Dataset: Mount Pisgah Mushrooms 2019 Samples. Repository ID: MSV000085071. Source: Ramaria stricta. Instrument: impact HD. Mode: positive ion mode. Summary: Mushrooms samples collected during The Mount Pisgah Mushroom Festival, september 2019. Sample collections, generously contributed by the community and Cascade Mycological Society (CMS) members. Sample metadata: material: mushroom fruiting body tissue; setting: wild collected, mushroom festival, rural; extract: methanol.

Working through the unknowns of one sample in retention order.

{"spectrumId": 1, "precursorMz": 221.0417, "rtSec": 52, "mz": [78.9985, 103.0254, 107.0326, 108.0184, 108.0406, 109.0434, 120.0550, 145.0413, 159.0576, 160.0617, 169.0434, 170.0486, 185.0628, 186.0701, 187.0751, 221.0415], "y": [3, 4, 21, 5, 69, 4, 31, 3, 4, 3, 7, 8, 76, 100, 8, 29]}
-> Small ions: 108.0184 C4H2N3O+. No formula scored well. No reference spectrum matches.

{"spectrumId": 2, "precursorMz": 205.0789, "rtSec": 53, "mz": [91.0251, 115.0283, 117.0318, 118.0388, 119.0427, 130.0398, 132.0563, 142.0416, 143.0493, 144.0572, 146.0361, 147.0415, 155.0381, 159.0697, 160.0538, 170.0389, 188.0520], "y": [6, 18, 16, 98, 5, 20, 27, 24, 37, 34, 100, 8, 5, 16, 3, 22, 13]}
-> Mass differences fit NH3 to 188.0520. No formula scored well. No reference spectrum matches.

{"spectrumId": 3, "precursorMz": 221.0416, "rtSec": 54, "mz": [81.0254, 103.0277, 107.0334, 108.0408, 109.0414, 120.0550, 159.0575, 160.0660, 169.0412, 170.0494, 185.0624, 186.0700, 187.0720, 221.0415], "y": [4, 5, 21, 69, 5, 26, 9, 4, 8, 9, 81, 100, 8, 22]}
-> Small ions: 107.0334 C3H7O4+. No formula scored well. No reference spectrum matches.

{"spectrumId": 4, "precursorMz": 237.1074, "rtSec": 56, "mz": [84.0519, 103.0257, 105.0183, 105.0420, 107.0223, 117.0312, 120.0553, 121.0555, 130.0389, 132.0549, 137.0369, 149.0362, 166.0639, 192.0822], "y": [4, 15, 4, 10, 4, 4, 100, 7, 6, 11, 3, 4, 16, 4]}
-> Small ions: 132.0549 C7H6N3+, 120.0553 C6H6N3+. No formula scored well. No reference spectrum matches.

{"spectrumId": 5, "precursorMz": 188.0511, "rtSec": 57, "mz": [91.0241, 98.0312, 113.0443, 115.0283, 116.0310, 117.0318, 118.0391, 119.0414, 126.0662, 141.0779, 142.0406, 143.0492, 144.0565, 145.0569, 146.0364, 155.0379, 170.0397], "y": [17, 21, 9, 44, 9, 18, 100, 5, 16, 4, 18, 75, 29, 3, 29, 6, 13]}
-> Mass differences fit H2O to 170.0397. No formula scored well. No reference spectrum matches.

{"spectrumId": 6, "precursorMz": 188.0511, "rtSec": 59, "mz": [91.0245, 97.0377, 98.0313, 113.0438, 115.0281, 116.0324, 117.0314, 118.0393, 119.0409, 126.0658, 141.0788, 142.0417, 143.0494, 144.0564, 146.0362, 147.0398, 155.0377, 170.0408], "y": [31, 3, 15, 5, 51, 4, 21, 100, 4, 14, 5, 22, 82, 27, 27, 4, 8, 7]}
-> No formula scored well. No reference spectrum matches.

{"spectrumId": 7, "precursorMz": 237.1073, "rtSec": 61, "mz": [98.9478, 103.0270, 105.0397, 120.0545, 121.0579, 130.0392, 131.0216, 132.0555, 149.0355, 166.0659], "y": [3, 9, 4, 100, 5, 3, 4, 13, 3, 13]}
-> Small ions: 132.0555 C7H6N3+. No formula scored well. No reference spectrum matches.

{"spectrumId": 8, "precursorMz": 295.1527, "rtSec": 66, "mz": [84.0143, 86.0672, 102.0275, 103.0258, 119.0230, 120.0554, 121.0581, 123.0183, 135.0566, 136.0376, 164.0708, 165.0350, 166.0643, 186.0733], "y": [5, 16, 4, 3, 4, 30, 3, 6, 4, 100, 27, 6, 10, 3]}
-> Small ions: 120.0554 C6H6N3+. No formula scored well. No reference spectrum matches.

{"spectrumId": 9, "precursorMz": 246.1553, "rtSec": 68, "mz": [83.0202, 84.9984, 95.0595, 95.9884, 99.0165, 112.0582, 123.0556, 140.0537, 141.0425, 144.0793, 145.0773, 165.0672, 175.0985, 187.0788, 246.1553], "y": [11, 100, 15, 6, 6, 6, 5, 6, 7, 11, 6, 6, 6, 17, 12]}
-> Small ions: 95.0595 C5H7N2+. No formula scored well. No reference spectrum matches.

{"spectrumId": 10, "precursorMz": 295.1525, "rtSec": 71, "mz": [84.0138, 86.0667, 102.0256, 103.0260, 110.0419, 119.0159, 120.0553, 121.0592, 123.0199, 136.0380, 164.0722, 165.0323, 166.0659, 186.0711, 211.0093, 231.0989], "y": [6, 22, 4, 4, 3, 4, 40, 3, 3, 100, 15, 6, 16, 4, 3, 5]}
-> Small ions: 120.0553 C6H6N3+. No formula scored well. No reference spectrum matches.

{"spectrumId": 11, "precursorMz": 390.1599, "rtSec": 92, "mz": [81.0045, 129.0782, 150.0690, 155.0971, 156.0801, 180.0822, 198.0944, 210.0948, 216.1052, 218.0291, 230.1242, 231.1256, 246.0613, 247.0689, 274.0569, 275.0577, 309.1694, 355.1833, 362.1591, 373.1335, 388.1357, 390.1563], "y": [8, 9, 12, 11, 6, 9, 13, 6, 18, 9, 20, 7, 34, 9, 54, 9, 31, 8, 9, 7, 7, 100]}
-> Mass differences fit NH3 to 373.1335, C6H12O6 to 210.0948. Small ions: 156.0801 C11H10N+. No formula scored well. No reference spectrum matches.

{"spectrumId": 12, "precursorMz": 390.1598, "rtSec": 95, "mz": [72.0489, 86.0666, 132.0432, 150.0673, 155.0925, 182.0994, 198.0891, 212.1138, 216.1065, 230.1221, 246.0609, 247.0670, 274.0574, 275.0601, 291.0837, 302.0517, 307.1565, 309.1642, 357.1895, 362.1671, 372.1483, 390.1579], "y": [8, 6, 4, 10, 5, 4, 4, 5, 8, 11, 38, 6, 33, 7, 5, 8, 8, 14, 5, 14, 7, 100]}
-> Mass differences fit H2O to 372.1483. Small ions: 155.0925 C6H11N4O+. No formula scored well. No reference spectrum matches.

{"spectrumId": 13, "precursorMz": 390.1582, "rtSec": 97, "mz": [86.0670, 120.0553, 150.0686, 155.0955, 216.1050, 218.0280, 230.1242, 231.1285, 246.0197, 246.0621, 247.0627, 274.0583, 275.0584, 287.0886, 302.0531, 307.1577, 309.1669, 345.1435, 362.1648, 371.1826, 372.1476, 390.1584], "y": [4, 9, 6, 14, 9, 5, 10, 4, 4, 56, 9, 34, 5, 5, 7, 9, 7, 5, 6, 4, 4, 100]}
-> Tentatively Gemifloxacin, CON=C1CN(c2nc3c(cc2F)c(=O)c(C(=O)O)cn3C2CC2)CC1CN or a related isomer (C18H20FN5O4, [M+H]+).
Ranked candidates for C18H20FN5O4 [M+H]+: Gemifloxacin, CON=C1CN(c2nc3c(cc2F)c(=O)c(C(=O)O)cn3C2CC2)CC1CN, p=43%; something else, p=57%
Annotated peaks: 120.0553: C6H6N3+; 216.1050: C13H13FN2+•; 230.1242: C8H16N5O3+; 274.0583: C11H8N5O4+; 275.0584: C12H8FN4O3+; 307.1577: C15H20FN4O2+ (loss of C3HNO2); 372.1476: C18H19FN5O3+ (loss of H2O); 390.1584: C18H21FN5O4+ precursor

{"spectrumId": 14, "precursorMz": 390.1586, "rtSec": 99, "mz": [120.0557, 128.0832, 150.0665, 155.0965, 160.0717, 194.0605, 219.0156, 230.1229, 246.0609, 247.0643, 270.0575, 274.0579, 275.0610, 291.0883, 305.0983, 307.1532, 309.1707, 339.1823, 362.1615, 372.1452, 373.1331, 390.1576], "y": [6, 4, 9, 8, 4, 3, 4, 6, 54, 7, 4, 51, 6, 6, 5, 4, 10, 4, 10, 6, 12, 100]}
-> Tentatively Gemifloxacin, CON=C1CN(c2nc3c(cc2F)c(=O)c(C(=O)O)cn3C2CC2)CC1CN or a related isomer (C18H20FN5O4, [M+H]+).
Ranked candidates for C18H20FN5O4 [M+H]+: Gemifloxacin, CON=C1CN(c2nc3c(cc2F)c(=O)c(C(=O)O)cn3C2CC2)CC1CN, p=44%; something else, p=56%
Annotated peaks: 120.0557: C6H6N3+; 160.0717: C5H10N3O3+; 246.0609: C10H8N5O3+; 270.0575: C15H9FNO3+; 274.0579: C11H8N5O4+; 309.1707: C18H21N4O+ (loss of FNO3); 362.1615: C17H21FN5O3+ (loss of CO); 372.1452: C18H19FN5O3+ (loss of H2O); 390.1576: C18H21FN5O4+ precursor

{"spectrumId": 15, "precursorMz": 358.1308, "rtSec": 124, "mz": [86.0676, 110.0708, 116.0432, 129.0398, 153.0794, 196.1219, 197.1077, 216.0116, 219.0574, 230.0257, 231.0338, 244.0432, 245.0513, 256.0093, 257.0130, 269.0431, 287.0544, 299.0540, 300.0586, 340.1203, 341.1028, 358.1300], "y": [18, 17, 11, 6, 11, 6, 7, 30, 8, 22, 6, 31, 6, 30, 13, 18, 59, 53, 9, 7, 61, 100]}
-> Mass differences fit NH3 to 341.1028, H2O to 340.1203. Small ions: 110.0708 C5H8N3+. No formula scored well. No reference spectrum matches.

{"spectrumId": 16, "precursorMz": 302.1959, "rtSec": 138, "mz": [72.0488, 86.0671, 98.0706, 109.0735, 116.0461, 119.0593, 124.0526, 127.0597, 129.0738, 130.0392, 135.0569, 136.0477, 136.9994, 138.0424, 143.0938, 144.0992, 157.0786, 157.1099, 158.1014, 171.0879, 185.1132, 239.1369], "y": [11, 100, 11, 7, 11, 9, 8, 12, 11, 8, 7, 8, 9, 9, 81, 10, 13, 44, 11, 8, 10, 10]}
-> Small ions: 130.0392 C7H4N3+, 98.0706 C4H8N3+. No formula scored well. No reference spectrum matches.

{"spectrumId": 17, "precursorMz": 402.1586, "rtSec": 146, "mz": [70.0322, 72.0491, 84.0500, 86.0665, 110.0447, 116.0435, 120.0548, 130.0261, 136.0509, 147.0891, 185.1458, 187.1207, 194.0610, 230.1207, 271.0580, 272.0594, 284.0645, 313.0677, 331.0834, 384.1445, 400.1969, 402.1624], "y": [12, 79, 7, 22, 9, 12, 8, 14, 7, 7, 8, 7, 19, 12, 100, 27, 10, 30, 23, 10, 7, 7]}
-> Small ions: 120.0548 C6H6N3+. No formula scored well. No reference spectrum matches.

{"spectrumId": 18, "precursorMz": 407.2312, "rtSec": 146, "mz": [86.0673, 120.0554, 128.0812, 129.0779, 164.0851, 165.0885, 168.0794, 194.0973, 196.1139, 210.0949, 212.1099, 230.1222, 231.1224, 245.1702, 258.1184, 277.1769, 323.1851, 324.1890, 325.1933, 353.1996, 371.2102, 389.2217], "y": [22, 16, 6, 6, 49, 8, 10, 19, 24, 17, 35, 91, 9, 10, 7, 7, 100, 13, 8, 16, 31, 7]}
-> Mass differences fit 2 H2O to 371.2102, 3 H2O to 353.1996. Small ions: 128.0812 C5H10N3O+, 120.0554 C6H6N3+. No formula scored well. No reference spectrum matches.

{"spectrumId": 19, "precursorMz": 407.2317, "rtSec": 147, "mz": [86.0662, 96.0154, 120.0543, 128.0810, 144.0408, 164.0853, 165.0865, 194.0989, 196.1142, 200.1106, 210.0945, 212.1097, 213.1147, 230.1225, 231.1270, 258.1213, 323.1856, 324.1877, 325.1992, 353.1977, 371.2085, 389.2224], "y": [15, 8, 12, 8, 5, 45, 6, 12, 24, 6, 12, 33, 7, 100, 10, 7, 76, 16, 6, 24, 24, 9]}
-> Mass differences fit 2 H2O to 371.2085, 3 H2O to 353.1977. Small ions: 128.0810 C5H10N3O+. No formula scored well. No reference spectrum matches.

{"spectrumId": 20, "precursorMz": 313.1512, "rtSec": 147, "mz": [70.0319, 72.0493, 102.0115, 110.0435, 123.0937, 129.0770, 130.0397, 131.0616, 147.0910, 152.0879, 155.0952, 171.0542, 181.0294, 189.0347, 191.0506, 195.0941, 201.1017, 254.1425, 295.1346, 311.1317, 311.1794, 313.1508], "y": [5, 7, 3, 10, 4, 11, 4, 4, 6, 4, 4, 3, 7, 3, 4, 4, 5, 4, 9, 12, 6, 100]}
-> Small ions: 147.0910 C9H11N2+. No formula scored well. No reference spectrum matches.

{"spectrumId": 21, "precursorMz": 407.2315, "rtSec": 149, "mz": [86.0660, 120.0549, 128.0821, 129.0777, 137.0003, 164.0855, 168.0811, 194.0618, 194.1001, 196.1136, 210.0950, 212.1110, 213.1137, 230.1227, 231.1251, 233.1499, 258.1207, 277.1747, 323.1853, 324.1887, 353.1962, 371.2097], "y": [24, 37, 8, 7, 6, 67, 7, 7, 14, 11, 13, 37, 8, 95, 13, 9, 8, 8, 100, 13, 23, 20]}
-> Mass differences fit 2 H2O to 371.2097. Small ions: 120.0549 C6H6N3+. No formula scored well. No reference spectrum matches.

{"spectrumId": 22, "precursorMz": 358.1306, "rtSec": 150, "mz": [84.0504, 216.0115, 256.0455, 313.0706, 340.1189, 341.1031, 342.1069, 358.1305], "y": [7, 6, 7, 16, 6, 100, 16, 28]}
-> Mass differences fit NH3 to 341.1031, C2H7N to 313.0706. Ranked ion formulas (unconfirmed): C16H21FNO7+, score 0.12; C17H22F2NO3S+, score 0.12. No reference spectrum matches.
